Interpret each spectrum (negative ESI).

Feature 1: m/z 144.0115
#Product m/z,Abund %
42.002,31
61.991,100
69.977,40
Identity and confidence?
Best ion formula, uncertain: C5H6NO2S-. This ion alone may not settle the call. Some main peaks are unassigned, so the spectrum may be mixed. Eluted at 1.9 min. Collision energy 30.

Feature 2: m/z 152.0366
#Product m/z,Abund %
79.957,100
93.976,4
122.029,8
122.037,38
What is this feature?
Best ion formula, uncertain: C4H10NO3S-. Estimated probability 0.68. Eluted at 1.9 min. Collision energy 30.

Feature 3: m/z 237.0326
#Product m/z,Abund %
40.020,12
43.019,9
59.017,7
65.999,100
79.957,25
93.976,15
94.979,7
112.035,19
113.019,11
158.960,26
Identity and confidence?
By mass alone: 43.019 C2H3O-, 40.020 C2H2N-. No formula scored well. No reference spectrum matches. The spectrum may be mixed. Eluted at 1.9 min. Collision energy 30.

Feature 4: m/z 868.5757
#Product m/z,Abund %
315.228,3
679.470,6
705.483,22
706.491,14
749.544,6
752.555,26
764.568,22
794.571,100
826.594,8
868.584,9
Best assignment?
Losses from the precursor: C2H2O3 to 794.571. Likely the lipid HexCer 37:2;O3 (C43H81NO9, [M+CF3COO]-). This ion alone may not settle the call. Estimated probability 0.83. Eluted at 1.9 min. Collision energy 30.

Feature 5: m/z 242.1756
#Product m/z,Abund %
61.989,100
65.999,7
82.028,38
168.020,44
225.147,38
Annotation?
Best ion formula, uncertain: C13H24NO3-. Estimated probability 0.79. The spectrum may be mixed. Eluted at 2.0 min. Collision energy 30.

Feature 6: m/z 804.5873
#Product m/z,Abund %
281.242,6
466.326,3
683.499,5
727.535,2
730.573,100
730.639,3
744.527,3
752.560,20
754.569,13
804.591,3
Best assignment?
Best ion formula, uncertain: C47H83NO7P-. This ion alone may not settle the call. Eluted at 2.0 min. Collision energy 30.

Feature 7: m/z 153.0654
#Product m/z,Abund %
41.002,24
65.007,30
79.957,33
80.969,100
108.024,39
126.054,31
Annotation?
Losses from the precursor: HCN to 126.054. Best ion formula, uncertain: C7H9N2O2-. This scan alone may not settle the call. Some main peaks are unassigned, so the spectrum may be mixed. Eluted at 2.0 min. Collision energy 30.

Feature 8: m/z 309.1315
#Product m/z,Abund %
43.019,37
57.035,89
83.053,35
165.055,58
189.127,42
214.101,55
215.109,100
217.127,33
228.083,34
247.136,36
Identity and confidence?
Best ion formula, uncertain: C16H21O6-. Estimated probability 0.63. Eluted at 2.0 min. Collision energy 30.

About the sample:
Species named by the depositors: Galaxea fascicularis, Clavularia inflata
Mass spectrometer: ABI Sciex 6600 TripleTOF
Preparation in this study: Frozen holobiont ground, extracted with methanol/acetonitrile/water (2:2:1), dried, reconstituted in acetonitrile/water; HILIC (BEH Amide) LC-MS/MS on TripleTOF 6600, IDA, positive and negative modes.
Method: HILIC, negative mode
Treatment: control (27 °C)
Material: whole coral holobiont
Time: 72 h
Sample: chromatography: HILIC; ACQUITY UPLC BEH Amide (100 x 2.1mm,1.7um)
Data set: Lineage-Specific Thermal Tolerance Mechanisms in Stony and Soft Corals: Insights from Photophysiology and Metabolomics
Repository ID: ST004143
